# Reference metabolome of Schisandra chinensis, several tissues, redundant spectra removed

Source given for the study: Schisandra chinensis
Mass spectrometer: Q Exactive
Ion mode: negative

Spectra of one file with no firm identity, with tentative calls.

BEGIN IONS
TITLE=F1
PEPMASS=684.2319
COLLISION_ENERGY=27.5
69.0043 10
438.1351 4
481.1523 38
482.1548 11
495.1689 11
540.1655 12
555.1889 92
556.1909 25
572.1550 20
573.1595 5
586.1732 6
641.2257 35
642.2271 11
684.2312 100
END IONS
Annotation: Precursor loses HNCO to 641.2257, C5H7NO3 to 555.1889, C8H13NO5 to 481.1523.

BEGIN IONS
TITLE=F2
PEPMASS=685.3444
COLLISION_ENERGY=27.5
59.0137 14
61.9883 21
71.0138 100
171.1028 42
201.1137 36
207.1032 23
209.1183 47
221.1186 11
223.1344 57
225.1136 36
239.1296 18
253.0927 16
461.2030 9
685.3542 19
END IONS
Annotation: Best ion formula, uncertain: C34H53O14-.

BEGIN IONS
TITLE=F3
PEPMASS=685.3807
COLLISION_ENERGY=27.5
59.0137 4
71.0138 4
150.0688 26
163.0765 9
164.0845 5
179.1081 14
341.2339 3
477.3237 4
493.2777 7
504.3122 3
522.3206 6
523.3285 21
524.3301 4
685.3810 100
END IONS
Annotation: Precursor loses C6H10O5 to 523.3285. Best ion formula, uncertain: C35H57O13-.

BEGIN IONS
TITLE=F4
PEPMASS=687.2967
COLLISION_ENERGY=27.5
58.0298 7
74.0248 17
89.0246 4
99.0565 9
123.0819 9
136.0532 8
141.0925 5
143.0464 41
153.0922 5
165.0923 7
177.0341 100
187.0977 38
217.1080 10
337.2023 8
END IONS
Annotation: Fragments with one fitting formula: 143.0464 C5H7N2O3-, 123.0819 C8H11O-, 99.0565 C4H7N2O-, 74.0248 C2H4NO2-, 58.0298 C2H4NO-. Often a marker: 74.0248 (glycinate); isomers are possible.

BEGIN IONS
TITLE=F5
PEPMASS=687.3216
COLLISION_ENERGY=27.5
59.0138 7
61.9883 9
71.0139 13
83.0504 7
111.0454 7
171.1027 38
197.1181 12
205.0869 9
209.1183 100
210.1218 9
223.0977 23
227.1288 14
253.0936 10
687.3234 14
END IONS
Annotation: Likely formula C33H52O15 ([M-H]-, ion C33H51O15-).

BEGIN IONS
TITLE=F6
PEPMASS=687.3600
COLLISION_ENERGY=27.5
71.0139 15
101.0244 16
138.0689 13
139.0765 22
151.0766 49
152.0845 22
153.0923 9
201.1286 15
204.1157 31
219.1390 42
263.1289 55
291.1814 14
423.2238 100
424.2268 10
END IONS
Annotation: Best ion formula, uncertain: C34H55O14-.

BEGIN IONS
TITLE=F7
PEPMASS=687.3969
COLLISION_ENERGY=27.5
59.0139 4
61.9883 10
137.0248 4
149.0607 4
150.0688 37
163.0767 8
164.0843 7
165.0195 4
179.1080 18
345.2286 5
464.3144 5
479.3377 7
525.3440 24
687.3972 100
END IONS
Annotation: Precursor loses C6H10O5 to 525.3440. Fragments with one fitting formula: 59.0139 C2H3O2-.

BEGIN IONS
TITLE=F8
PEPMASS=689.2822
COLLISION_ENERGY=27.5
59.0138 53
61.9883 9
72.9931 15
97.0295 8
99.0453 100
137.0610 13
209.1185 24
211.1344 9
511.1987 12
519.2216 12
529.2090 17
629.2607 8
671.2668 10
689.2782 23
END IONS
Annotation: Likely formula C35H46O14 ([M-H]-, ion C35H45O14-).
